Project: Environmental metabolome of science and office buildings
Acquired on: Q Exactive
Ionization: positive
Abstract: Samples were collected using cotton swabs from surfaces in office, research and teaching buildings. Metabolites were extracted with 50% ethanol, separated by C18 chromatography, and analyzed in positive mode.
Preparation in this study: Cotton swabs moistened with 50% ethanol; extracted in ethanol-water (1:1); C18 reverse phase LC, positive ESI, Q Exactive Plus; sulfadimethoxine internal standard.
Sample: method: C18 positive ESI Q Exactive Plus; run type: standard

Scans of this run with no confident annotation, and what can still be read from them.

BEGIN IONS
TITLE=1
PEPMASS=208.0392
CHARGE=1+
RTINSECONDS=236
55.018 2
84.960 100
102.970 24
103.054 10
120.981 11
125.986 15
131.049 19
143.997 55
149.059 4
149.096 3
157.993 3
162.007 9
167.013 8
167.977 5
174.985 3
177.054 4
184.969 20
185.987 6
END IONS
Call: Probably not a sample metabolite as such: calcium adduct ion, CaC7H10N3O2+. Confidence 0.66.

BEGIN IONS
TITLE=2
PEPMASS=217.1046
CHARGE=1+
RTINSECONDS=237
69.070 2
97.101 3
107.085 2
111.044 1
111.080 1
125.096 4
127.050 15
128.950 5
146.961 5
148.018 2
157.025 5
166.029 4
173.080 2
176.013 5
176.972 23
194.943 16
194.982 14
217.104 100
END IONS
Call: Ion formula probably C8H18NaO5+. This spectrum alone may not be enough to confirm it.

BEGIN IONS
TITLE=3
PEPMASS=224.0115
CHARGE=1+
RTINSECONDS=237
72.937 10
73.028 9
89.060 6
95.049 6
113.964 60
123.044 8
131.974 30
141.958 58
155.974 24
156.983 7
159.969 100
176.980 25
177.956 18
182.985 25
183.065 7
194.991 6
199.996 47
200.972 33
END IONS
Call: Likely inorganic or metal-containing ion. Confidence 0.80.

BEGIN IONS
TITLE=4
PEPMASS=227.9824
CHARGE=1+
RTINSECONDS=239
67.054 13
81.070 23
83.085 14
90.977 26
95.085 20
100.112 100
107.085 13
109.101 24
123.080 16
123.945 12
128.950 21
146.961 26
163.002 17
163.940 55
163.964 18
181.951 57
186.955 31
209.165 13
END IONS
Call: Probably not a sample metabolite as such: iron adduct ion, FeC6H8N2O4+. Confidence 0.81.

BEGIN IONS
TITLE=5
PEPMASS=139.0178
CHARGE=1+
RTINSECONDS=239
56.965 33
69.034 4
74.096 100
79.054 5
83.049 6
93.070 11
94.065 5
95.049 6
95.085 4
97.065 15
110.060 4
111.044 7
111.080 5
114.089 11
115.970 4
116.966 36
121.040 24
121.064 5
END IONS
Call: No formula scored well. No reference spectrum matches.

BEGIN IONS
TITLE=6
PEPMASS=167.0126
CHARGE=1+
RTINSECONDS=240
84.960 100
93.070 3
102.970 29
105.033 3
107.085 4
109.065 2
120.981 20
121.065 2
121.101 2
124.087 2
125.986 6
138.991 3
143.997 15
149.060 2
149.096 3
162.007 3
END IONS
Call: Likely inorganic or metal-containing ion. Confidence 0.80.

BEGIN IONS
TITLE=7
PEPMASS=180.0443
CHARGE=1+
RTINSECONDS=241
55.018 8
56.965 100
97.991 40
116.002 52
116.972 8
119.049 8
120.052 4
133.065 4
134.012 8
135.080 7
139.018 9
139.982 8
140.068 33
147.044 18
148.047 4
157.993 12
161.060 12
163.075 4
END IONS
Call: Small ions: 55.018 C3H3O+. No formula scored well. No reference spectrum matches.

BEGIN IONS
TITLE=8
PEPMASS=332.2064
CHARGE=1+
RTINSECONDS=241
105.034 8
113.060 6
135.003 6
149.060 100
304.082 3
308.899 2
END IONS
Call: Ion formula probably C16H30NO6+. A better scan would help confirm this. Confidence 0.73.

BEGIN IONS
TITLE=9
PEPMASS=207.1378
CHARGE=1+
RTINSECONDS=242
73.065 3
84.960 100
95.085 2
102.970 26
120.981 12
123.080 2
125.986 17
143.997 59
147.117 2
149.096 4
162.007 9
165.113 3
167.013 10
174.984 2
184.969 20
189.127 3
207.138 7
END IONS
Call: Ion formula C13H19O2+; adduct and structure open. A better scan would help confirm this. Much of the strong signal is not assigned to this ion.

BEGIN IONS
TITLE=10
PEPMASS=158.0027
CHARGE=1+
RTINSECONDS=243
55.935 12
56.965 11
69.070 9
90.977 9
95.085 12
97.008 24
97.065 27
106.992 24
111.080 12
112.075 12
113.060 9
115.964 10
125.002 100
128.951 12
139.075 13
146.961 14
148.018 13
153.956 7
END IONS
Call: No formula scored well. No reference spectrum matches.

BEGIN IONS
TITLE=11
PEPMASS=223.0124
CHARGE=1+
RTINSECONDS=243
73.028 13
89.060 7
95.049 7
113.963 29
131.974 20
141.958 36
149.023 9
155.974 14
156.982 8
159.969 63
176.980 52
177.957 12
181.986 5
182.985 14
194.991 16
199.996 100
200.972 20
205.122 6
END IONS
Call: Likely inorganic or metal-containing ion. Confidence 0.80.

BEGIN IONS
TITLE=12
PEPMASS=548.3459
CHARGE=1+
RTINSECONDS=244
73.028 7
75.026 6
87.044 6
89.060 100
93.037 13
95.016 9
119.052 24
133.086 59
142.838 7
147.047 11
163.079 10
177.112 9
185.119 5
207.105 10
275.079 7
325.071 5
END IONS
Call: Small ions: 133.086 C6H13O3+, 89.060 C4H9O2+, 73.028 C3H5O2+. Commonly read as 133.086 (polyethylene glycol unit), 89.060 (polyethylene glycol unit), though other structures fit. No formula scored well. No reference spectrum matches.

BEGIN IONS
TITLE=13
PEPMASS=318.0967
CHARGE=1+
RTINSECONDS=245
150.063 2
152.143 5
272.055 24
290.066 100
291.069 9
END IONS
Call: Precursor loses C2H4 to 290.066, C2H6O to 272.055. Likely formula C16H15NO6 ([M+H]+, ion C16H16NO6+). Confidence 0.71.

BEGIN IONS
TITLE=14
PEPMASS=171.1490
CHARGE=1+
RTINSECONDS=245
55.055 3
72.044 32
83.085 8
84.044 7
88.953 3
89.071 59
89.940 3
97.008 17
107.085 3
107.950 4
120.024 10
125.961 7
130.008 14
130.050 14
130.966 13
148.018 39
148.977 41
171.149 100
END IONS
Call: Tentatively 3-Cyclohexyl-1,1-dimethylurea, CN(C)C(=O)NC1CCCCC1 or a related isomer (C9H18N2O, [M+H]+).

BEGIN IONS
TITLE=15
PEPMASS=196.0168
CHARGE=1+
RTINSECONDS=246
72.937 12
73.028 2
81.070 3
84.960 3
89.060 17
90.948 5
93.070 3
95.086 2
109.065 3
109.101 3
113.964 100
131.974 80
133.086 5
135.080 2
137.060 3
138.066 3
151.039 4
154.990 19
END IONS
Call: Probably not a sample metabolite as such: iron adduct ion, FeC6H10N3O+. Confidence 0.73.
